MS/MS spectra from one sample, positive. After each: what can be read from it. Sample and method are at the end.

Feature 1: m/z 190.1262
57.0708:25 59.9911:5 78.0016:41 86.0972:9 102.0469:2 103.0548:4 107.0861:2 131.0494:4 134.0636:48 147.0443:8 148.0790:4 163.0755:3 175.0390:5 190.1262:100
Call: C9H20NOS+; most likely C9H19NOS as [M+H]+. No structure assigned. Energy setting: 27.5.
Peak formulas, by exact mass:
57.0708 C4H9+
59.9911 CH2NS+
78.0016 CH4NOS+
86.0972 C5H12N+
107.0861 C8H11+
134.0636 C5H12NOS+
148.0790 C6H14NOS+
190.1262 precursor

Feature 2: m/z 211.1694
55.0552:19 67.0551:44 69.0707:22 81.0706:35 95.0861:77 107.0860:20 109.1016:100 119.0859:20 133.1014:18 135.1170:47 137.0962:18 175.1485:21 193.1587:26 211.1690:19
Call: C13H23O2+; most likely C13H22O2 as [M+H]+. No structure assigned. Energy setting: 27.5.
Peak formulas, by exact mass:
55.0552 C4H7+
67.0551 C5H7+
69.0707 C5H9+
81.0706 C6H9+
95.0861 C7H11+
107.0860 C8H11+
109.1016 C8H13+
133.1014 C10H13+
135.1170 C10H15+
137.0962 C9H13O+
175.1485 C13H19+
193.1587 C13H21O+
211.1690 precursor

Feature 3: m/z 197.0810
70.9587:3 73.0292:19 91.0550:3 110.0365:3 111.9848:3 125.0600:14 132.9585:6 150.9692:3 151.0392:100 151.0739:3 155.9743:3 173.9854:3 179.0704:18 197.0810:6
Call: [M+H]+ of C10H12O4; best candidate, uncertain: beta-Hydroxypropiovanillone, COc1cc(C(=O)CCO)ccc1O. Energy setting: 27.5.
Candidates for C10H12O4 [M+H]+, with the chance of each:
62% beta-Hydroxypropiovanillone, COc1cc(C(=O)CCO)ccc1O
38% none of these
Peak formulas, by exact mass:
73.0292 C3H5O2+
125.0600 C7H9O2+
151.0392 C8H7O3+
179.0704 C10H11O3+
197.0810 precursor

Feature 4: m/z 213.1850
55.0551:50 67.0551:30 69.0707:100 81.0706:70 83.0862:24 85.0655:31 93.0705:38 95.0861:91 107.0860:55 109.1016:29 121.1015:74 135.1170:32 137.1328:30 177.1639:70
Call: C13H25O2+; most likely C13H24O2 as [M+H]+. No structure assigned. Energy setting: 27.5.
Peak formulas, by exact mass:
55.0551 C4H7+
67.0551 C5H7+
69.0707 C5H9+
81.0706 C6H9+
83.0862 C6H11+
85.0655 C5H9O+
93.0705 C7H9+
95.0861 C7H11+
107.0860 C8H11+
109.1016 C8H13+
135.1170 C10H15+
137.1328 C10H17+
177.1639 C13H21+

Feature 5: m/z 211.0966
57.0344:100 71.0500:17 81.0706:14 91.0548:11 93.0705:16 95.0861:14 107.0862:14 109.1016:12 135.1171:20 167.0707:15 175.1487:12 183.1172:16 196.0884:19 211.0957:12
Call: C11H15O4+; most likely C11H14O4 as [M+H]+. No structure assigned. Energy setting: 27.5.
Peak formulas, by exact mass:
57.0344 C3H5O+
71.0500 C4H7O+
81.0706 C6H9+
91.0548 C7H7+
93.0705 C7H9+
95.0861 C7H11+
107.0862 C8H11+
109.1016 C8H13+
167.0707 C9H11O3+
211.0957 precursor

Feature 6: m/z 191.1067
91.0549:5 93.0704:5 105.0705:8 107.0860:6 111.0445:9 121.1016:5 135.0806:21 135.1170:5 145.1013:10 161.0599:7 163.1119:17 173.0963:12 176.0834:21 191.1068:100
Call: Best ion formula, uncertain: C12H15O2+. This spectrum alone may not be enough to confirm it. Energy setting: 27.5.
Peak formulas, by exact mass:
91.0549 C7H7+
93.0704 C7H9+
105.0705 C8H9+
107.0860 C8H11+
111.0445 C6H7O2+
121.1016 C9H13+
135.0806 C9H11O+
135.1170 C10H15+
145.1013 C11H13+
161.0599 C10H9O2+
163.1119 C11H15O+
173.0963 C12H13O+
176.0834 C11H12O2+•
191.1068 precursor

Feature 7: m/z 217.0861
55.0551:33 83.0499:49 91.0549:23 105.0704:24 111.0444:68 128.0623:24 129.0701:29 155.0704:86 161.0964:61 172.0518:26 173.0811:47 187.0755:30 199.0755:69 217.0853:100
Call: The ion is C13H13O3+. Energy setting: 27.5.
Peak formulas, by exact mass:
55.0551 C4H7+
83.0499 C5H7O+
91.0549 C7H7+
105.0704 C8H9+
111.0444 C6H7O2+
128.0623 C10H8+•
129.0701 C10H9+
161.0964 C11H13O+
172.0518 C11H8O2+•
187.0755 C12H11O2+
199.0755 C13H11O2+
217.0853 precursor

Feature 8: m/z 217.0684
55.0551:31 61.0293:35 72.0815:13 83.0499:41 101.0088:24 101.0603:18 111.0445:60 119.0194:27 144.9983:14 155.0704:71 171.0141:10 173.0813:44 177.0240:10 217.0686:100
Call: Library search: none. No formula scored well. Fragments with one fitting formula: 101.0603 C5H9O2+. Energy setting: 27.5.

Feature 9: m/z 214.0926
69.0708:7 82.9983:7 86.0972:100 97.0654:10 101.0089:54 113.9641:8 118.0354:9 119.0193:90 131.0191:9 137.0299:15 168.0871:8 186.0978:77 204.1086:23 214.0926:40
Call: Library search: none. No formula scored well. Neutral losses: CO to 186.0978. Energy setting: 27.5.

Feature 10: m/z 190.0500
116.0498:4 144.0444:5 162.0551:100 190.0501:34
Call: Likely Kynurenic acid, O=C(O)c1cc(=O)c2ccccc2[nH]1 (C10H7NO3, [M+H]+). Likely class: Quinolines and derivatives. Energy setting: 27.5.
Candidates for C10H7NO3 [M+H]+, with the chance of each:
79% Kynurenic acid, O=C(O)c1cc(=O)c2ccccc2[nH]1
5% 8-hydroxy-2-quinolinecarboxylic acid, O=C(O)c1ccc2cccc(O)c2n1
16% none of these
Peak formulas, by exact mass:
144.0444 C9H6NO+
162.0551 C9H8NO2+
190.0501 precursor

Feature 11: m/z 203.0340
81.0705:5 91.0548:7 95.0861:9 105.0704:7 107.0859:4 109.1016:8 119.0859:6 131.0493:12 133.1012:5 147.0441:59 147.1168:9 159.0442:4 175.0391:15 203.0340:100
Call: C11H7O4+; most likely C11H6O4 as [M+H]+. No structure assigned. This spectrum alone may not be enough to confirm it. Energy setting: 27.5.
Candidates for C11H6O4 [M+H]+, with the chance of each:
7% Bergaptol, O=c1ccc2c(O)c3ccoc3cc2o1
6% Isobergaptol, O=c1ccc2c(O)cc3occc3c2o1
5% O=c1ccc2cc3c(cc2o1)OC1OC31
82% none of these
Peak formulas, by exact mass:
131.0493 C9H7O+
147.0441 C9H7O2+
159.0442 C10H7O2+
175.0391 C10H7O3+
203.0340 precursor

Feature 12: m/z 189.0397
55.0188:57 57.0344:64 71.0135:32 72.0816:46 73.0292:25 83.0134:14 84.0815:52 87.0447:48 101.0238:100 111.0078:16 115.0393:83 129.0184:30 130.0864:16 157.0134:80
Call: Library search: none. No formula scored well. Neutral losses: CH4O to 157.0134, C2H4O2 to 129.0184, C2H2O3 to 115.0393. Fragments with one fitting formula: 157.0134 C6H5O5+, 129.0184 C5H5O4+, 115.0393 C5H7O3+, 111.0078 C5H3O3+, 101.0238 C4H5O3+, 87.0447 C4H7O2+, 83.0134 C4H3O2+. Energy setting: 27.5.

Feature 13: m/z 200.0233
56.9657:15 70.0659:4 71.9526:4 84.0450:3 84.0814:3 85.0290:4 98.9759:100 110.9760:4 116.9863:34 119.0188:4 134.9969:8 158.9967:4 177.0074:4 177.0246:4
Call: Likely calcium adduct ion: CaC6H10NO4+. Energy setting: 27.5.

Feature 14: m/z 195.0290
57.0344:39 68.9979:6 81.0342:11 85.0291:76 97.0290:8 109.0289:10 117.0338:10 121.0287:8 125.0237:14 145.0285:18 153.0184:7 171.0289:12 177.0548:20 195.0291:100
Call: The ion is C9H7O5+. Energy setting: 27.5.

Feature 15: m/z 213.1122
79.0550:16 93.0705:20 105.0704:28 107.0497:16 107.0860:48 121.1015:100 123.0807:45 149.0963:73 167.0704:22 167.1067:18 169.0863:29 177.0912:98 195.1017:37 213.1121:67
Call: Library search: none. No formula scored well. Neutral losses: H2O to 195.1017, 2 H2O to 177.0912, C2H6O to 167.0704, CH2O2 + H2O to 149.0963. Fragments with one fitting formula: 149.0963 C10H13O+, 123.0807 C8H11O+, 121.1015 C9H13+, 107.0860 C8H11+, 107.0497 C7H7O+, 105.0704 C8H9+, 93.0705 C7H9+. Energy setting: 27.5.

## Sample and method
Species named by the depositors: Arundina graminifolia
MS platform: Q Exactive
Data set: Reference metabolome of Arundina graminifolia, several tissues, redundant spectra removed
